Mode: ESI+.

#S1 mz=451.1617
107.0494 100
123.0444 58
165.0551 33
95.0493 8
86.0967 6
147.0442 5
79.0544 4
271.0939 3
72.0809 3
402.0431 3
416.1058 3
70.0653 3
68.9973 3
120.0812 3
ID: Likely formula C22H26O10 ([M+H]+, ion C22H27O10+). (p = 0.85). Eluted at 254 s.
Chance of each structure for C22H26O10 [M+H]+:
- Asebotin, COc1cc(O)c(C(=O)CCc2ccc(O)cc2)c(OC2OC(CO)C(O)C(O)C2O)c1 0.08
- COc1ccc(CCC(=O)c2c(O)cc(O)cc2OC2OC(CO)C(O)C(O)C2O)cc1 0.06
- something else 0.86
Peaks:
- 165.0551: C9H9O3+
- 147.0442: C9H7O2+
- 123.0444: C7H7O2+
- 107.0494: C7H7O+
- 95.0493: C6H7O+

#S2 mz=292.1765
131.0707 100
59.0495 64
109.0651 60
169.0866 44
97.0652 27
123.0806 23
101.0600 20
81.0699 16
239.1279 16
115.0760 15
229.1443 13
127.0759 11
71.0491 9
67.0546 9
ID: Likely formula C13H22O6 ([M+NH4]+, ion C13H26NO6+). (p = 0.77). Eluted at 257 s.
Peaks:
- 239.1279: C13H19O4+
- 229.1443: C12H21O4+
- 131.0707: C6H11O3+
- 127.0759: C7H11O2+
- 123.0806: C8H11O+
- 115.0760: C6H11O2+
- 109.0651: C7H9O+
- 101.0600: C5H9O2+
- 97.0652: C6H9O+
- 81.0699: C6H9+
- 71.0491: C4H7O+
- 67.0546: C5H7+
- 59.0495: C3H7O+

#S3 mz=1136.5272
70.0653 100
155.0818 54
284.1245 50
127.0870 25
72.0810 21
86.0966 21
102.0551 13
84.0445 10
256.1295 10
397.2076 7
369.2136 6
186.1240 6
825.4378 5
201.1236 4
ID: By mass alone: 155.0818 C7H11N2O2+, 127.0870 C6H11N2O+, 102.0551 C4H8NO2+, 86.0966 C5H12N+, 84.0445 C4H6NO+, 72.0810 C4H10N+, 70.0653 C4H8N+. Commonly read as 86.0966 (leucine or isoleucine immonium), 70.0653 (proline immonium), though other structures fit. No formula scored well. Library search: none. Eluted at 265 s.

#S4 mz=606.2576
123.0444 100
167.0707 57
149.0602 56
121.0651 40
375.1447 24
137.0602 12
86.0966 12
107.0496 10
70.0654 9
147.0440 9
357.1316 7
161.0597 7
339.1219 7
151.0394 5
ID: By mass alone: 123.0444 C7H7O2+, 121.0651 C8H9O+, 107.0496 C7H7O+, 86.0966 C5H12N+, 70.0654 C4H8N+. No formula scored well. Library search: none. Eluted at 269 s.

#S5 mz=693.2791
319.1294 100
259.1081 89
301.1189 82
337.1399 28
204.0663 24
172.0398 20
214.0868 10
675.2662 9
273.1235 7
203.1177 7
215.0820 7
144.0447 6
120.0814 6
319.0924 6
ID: Best ion formula, uncertain: C35H41N4O11+. (p = 0.71). Eluted at 271 s.
Peaks:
- 675.2662: C35H39N4O10+
- 337.1399: C16H21N2O6+
- 319.1294: C16H19N2O5+
- 319.0924: C15H15N2O6+
- 301.1189: C16H17N2O4+
- 273.1235: C15H17N2O3+
- 259.1081: C14H15N2O3+
- 215.0820: C12H11N2O2+
- 214.0868: C13H12NO2+
- 204.0663: C11H10NO3+
- 203.1177: C12H15N2O+
- 172.0398: C10H6NO2+
- 144.0447: C9H6NO+
- 120.0814: C8H10N+

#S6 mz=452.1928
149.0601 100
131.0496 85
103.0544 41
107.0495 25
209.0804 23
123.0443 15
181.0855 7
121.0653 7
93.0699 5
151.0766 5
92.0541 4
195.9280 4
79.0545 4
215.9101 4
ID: Best ion formula, uncertain: C22H30NO9+. Another ion of the same compound would help confirm this. (p = 0.66). Eluted at 276 s.
Peaks:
- 209.0804: C11H13O4+
- 181.0855: C10H13O3+
- 151.0766: C9H11O2+
- 149.0601: C9H9O2+
- 131.0496: C9H7O+
- 123.0443: C7H7O2+
- 121.0653: C8H9O+
- 107.0495: C7H7O+
- 103.0544: C8H7+
- 93.0699: C7H9+
- 79.0545: C6H7+

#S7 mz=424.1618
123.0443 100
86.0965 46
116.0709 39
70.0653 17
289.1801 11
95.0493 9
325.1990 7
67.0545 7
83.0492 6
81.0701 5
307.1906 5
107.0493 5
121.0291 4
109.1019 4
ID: Best ion formula, uncertain: C20H26NO9+. (p = 0.60). Eluted at 279 s.
Peaks:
- 289.1801: C18H25O3+
- 123.0443: C7H7O2+
- 121.0291: C7H5O2+
- 109.1019: C8H13+
- 107.0493: C7H7O+
- 95.0493: C6H7O+
- 83.0492: C5H7O+
- 81.0701: C6H9+
- 67.0545: C5H7+

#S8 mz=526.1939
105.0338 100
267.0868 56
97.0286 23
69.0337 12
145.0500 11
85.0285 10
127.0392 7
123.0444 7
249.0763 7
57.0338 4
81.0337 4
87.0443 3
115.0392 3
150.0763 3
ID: [M+NH4]+ of C24H28O12; a weak lead is O=C(OCC1OC(Oc2ccc(O)cc2)C(OC2OCC(O)(CO)C2O)C(O)C1O)c1ccccc1 or something close to it. (p = 0.53). Eluted at 284 s.
Chance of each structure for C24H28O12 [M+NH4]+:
- O=C(OCC1OC(Oc2ccc(O)cc2)C(OC2OCC(O)(CO)C2O)C(O)C1O)c1ccccc1 0.53
- O=C(OCC1(O)COC(OC2C(Oc3ccc(O)cc3)OC(CO)C(O)C2O)C1O)c1ccccc1 0.03
- something else 0.44
Peaks:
- 267.0868: C13H15O6+
- 249.0763: C13H13O5+
- 145.0500: C6H9O4+
- 127.0392: C6H7O3+
- 123.0444: C7H7O2+
- 105.0338: C7H5O+
- 97.0286: C5H5O2+
- 85.0285: C4H5O2+
- 69.0337: C4H5O+

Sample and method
Species: Mus musculus
Mass spectrometer: Q Exactive
Study: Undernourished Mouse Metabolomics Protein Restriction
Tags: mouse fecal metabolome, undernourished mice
